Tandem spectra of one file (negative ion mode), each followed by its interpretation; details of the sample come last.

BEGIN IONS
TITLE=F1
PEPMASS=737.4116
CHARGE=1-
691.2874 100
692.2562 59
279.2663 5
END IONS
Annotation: Tentative composition C39H61O13-. This ion alone may not settle the call. Much of the strong signal is not assigned to this ion. tR 5752 s. Collision energy 35.

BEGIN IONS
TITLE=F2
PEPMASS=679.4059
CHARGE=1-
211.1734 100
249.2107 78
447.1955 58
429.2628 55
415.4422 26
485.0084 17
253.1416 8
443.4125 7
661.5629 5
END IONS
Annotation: Tentative composition C37H59O11-. This scan alone may not settle the call. Much of the strong signal is not assigned to this ion. tR 5734 s. Collision energy 35.

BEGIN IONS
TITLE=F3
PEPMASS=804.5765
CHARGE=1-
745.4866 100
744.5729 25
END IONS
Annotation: Tentative composition C43H83NO10P-. tR 5732 s. Collision energy 35.

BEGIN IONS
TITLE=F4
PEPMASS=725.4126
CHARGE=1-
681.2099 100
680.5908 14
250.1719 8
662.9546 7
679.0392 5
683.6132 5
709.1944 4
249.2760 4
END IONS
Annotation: Tentative composition C38H61O13-. This scan alone may not settle the call. Much of the strong signal is not assigned to this ion. tR 5731 s. Collision energy 35.

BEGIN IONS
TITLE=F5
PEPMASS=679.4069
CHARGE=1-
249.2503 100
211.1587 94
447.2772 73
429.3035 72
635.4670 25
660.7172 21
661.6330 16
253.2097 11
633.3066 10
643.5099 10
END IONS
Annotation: Tentative composition C37H59O11-. Much of the strong signal is not assigned to this ion. tR 5767 s. Collision energy 35.

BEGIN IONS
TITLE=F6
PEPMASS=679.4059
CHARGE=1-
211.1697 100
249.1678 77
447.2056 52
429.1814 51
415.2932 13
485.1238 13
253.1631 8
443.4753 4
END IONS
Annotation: Tentative composition C37H59O11-. This scan alone may not settle the call. tR 5725 s. Collision energy 35.

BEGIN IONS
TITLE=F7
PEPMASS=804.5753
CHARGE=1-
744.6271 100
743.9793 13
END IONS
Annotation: Tentative composition C43H83NO10P-. Much of the strong signal is not assigned to this ion. tR 5766 s. Collision energy 35.

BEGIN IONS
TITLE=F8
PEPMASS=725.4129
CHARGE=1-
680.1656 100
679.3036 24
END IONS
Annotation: Tentative composition C38H61O13-. This scan alone may not settle the call. Much of the strong signal is not assigned to this ion. tR 5717 s. Collision energy 35.

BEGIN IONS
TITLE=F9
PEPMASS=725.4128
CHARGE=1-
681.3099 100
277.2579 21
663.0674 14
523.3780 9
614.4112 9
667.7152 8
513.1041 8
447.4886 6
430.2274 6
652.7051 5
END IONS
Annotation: Tentative composition C38H61O13-. This scan alone may not settle the call. Much of the strong signal is not assigned to this ion. tR 5712 s. Collision energy 35.

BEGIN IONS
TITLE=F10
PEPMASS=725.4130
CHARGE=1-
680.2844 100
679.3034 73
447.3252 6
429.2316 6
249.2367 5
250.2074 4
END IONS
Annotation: Tentative composition C38H61O13-. This scan alone may not settle the call. Much of the strong signal is not assigned to this ion. tR 5722 s. Collision energy 35.

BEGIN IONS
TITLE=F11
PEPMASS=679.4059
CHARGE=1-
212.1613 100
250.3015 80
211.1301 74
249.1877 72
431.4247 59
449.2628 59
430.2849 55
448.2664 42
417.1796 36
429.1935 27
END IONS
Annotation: Tentative composition C37H59O11-. This scan alone may not settle the call. Much of the strong signal is not assigned to this ion. tR 5726 s. Collision energy 35.

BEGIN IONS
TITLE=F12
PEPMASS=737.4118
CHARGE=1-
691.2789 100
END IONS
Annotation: Tentative composition C39H61O13-. This ion alone may not settle the call. Much of the strong signal is not assigned to this ion. tR 5746 s. Collision energy 35.

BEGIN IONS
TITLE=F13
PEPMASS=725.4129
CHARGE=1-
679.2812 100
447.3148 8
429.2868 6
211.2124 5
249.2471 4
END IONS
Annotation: Tentative composition C38H61O13-. This scan alone may not settle the call. Much of the strong signal is not assigned to this ion. tR 5716 s. Collision energy 35.

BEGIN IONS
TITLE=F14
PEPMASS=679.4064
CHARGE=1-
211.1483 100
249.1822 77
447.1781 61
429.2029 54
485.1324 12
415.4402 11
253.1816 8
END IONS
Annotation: Tentative composition C37H59O11-. This scan alone may not settle the call. Much of the strong signal is not assigned to this ion. tR 5721 s. Collision energy 35.

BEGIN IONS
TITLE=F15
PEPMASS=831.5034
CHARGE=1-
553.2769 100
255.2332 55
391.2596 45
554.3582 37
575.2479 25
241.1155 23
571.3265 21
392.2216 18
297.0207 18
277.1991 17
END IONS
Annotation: Tentative composition C43H76O13P-. Class: Glycerophospholipids. tR 5757 s. Collision energy 35.
Peak assignments: 571.3265 = C26H52O11P-; 553.2769 = C25H46O11P-; 392.2216 = C22H32O6-•; 255.2332 = C16H31O2-

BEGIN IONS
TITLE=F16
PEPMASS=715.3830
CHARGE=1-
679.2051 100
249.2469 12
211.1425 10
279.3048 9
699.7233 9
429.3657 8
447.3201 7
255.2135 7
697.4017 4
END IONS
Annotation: Tentative composition C37H60ClO11-. This ion alone may not settle the call. Much of the strong signal is not assigned to this ion. tR 5735 s. Collision energy 35.

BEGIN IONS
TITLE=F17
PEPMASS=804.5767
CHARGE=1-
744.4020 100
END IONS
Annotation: Tentative composition C43H83NO10P-. Much of the strong signal is not assigned to this ion. tR 5711 s. Collision energy 35.

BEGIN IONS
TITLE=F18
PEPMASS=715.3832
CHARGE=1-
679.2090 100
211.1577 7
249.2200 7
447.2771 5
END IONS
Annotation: Tentative composition C37H60ClO11-. This ion alone may not settle the call. Much of the strong signal is not assigned to this ion. tR 5727 s. Collision energy 35.

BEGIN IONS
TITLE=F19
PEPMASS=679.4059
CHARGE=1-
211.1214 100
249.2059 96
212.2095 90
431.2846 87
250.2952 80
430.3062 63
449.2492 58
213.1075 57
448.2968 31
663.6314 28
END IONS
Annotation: Tentative composition C37H59O11-. This scan alone may not settle the call. Much of the strong signal is not assigned to this ion. tR 5736 s. Collision energy 35.

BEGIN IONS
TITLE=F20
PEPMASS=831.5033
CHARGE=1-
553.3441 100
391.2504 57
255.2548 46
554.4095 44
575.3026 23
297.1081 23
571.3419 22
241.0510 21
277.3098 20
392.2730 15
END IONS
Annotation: Tentative composition C43H76O13P-. This scan alone may not settle the call. tR 5762 s. Collision energy 35.

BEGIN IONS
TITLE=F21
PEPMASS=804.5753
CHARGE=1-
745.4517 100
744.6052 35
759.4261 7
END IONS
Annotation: The ion is C43H83NO10P-. Much of the strong signal is not assigned to this ion. tR 5767 s. Collision energy 35.

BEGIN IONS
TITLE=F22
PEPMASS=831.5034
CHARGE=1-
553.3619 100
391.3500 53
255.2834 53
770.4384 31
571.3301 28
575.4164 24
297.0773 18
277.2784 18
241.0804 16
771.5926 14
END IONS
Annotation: Tentative composition C43H76O13P-. This scan alone may not settle the call. tR 5756 s. Collision energy 35.

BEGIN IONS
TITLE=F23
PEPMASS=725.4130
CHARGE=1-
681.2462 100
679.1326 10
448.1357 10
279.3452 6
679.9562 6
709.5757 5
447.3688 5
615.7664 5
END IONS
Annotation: Tentative composition C38H61O13-. This scan alone may not settle the call. Much of the strong signal is not assigned to this ion. tR 5723 s. Collision energy 35.

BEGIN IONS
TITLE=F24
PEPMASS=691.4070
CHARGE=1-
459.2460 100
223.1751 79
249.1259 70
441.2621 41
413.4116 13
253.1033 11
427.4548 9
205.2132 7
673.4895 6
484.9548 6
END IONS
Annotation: Tentative composition C38H59O11-. This scan alone may not settle the call. Much of the strong signal is not assigned to this ion. tR 5752 s. Collision energy 35.

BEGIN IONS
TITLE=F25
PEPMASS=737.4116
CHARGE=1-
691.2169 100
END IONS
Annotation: Tentative composition C39H61O13-. This ion alone may not settle the call. Much of the strong signal is not assigned to this ion. tR 5751 s. Collision energy 35.

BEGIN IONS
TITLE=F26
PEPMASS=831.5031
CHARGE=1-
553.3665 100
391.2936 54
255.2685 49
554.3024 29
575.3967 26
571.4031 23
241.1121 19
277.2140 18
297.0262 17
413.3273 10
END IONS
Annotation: Tentative composition C43H76O13P-. This scan alone may not settle the call. tR 5766 s. Collision energy 35.
Peak assignments: 575.3967 = C34H55O7-; 571.4031 = C35H55O6-; 554.3024 = C29H47O8P-•; 553.3665 = C31H54O6P-; 413.3273 = C24H45O5-; 297.0262 = C12H9O9-; 255.2685 = C17H35O-

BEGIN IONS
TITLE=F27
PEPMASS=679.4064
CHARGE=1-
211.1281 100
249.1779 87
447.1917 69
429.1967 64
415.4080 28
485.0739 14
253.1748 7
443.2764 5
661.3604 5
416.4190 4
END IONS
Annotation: Tentative composition C37H59O11-. This scan alone may not settle the call. Much of the strong signal is not assigned to this ion. tR 5738 s. Collision energy 35.

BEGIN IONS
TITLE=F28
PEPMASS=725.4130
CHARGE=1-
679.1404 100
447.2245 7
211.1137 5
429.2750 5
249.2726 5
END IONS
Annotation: Tentative composition C38H61O13-. This scan alone may not settle the call. Much of the strong signal is not assigned to this ion. tR 5721 s. Collision energy 35.

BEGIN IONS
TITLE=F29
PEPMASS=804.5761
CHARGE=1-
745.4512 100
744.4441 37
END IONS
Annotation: Tentative composition C43H83NO10P-. Much of the strong signal is not assigned to this ion. tR 5739 s. Collision energy 35.

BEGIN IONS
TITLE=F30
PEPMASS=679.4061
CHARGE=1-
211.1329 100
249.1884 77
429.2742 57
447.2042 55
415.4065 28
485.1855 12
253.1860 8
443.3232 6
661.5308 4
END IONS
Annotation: Tentative composition C37H59O11-. This ion alone may not settle the call. tR 5710 s. Collision energy 35.

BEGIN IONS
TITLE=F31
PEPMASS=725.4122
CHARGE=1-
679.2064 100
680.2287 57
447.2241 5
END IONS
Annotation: Tentative composition C38H61O13-. This scan alone may not settle the call. Much of the strong signal is not assigned to this ion. tR 5726 s. Collision energy 35.

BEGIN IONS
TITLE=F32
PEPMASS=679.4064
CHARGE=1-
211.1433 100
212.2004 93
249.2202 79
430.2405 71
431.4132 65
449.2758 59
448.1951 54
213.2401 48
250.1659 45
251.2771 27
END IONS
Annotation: Tentative composition C37H59O11-. This scan alone may not settle the call. Much of the strong signal is not assigned to this ion. tR 5730 s. Collision energy 35.

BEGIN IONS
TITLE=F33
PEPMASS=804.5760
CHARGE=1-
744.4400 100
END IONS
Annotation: Tentative composition C43H83NO10P-. Much of the strong signal is not assigned to this ion. tR 5734 s. Collision energy 35.

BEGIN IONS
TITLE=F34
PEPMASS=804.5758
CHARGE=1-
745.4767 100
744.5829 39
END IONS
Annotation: The ion is C43H83NO10P-. Much of the strong signal is not assigned to this ion. tR 5746 s. Collision energy 35.

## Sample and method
Listed for the study as a whole: Petroselinum crispum, blank sample
Mass spectrometer: LTQ-FT (Thermo Fisher Scientific)
Run details: organism: Petroselinum crispum; cultivar: Paramount; treatment: greenhouse grown, 34S labeled; tissue: shoot
Title: LC-MS analysis of parsley
Repository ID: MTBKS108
